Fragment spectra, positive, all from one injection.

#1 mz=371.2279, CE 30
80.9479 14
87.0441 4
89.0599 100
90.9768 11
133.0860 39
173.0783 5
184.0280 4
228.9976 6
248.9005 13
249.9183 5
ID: Fragments: 133.0860 C6H13O3+, 89.0599 C4H9O2+. [M+H]+ of C16H34O9; best candidate, uncertain: Octaethylene glycol, OCCOCCOCCOCCOCCOCCOCCOCCO. Estimated probability 0.67.
Candidates for C16H34O9 [M+H]+, with the chance of each: Octaethylene glycol, OCCOCCOCCOCCOCCOCCOCCOCCO 0.67; none of these 0.33

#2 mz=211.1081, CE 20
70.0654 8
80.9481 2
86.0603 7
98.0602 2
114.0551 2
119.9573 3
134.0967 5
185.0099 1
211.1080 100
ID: Ion formula probably C10H15N2O3+. Likely class: Carboxylic acids and derivatives. Estimated probability 0.69.
Candidates for C10H14N2O3 [M+H]+, with the chance of each: Cyclic-Pro-hyp, O=C1C2CC(O)CN2C(=O)C2CCCN12 0.49; none of these 0.51

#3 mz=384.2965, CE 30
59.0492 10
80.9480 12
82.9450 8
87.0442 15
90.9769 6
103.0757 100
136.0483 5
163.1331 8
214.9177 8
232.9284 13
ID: Main product ions: 103.0757 C5H11O2+, 87.0442 C4H7O2+, 59.0492 C3H7O+. Ion formula probably C18H42NO7+. Estimated probability 0.66.
Candidates for C18H38O7 [M+NH4]+, with the chance of each: CCCCOCCOCCOCOCOCCOCCOCCCC (in silico) 0.16; none of these 0.84

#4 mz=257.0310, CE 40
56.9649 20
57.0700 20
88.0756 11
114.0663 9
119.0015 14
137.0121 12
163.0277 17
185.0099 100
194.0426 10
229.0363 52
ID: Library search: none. No confident formula. Neutral losses: CO to 229.0363. Low-mass fragments fit 57.0700 C4H9+.

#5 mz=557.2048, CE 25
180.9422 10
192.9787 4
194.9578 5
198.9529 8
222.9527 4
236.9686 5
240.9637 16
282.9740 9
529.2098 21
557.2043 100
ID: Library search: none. No confident formula. Neutral losses: CO to 529.2098.

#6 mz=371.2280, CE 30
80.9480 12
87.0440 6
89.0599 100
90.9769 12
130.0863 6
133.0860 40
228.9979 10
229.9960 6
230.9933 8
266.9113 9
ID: Fragment formulas: 133.0860 C6H13O3+, 89.0599 C4H9O2+. [M+H]+ of C16H34O9; best candidate, uncertain: Octaethylene glycol, OCCOCCOCCOCCOCCOCCOCCOCCO. Estimated probability 0.65.
Candidates for C16H34O9 [M+H]+, with the chance of each: Octaethylene glycol, OCCOCCOCCOCCOCCOCCOCCOCCO 0.65; none of these 0.35

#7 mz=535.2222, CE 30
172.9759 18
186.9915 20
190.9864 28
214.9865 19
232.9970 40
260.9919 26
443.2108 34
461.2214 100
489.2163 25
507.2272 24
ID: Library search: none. No confident formula. Neutral losses: CO to 507.2272, CH2O2 to 489.2163, C2H2O3 to 461.2214.

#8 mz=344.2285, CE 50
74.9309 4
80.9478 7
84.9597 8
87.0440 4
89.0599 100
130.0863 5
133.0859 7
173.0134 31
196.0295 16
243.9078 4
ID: [M+NH4]+ of C14H30O8; best candidate, uncertain: heptaethylene glycol, OCCOCCOCCOCCOCCOCCOCCO. Likely class: Organooxygen compounds. Estimated probability 0.69.
Candidates for C14H30O8 [M+NH4]+, with the chance of each: heptaethylene glycol, OCCOCCOCCOCCOCCOCCOCCO 0.69; none of these 0.31

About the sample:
Source given for the study: Homo sapiens
Dataset: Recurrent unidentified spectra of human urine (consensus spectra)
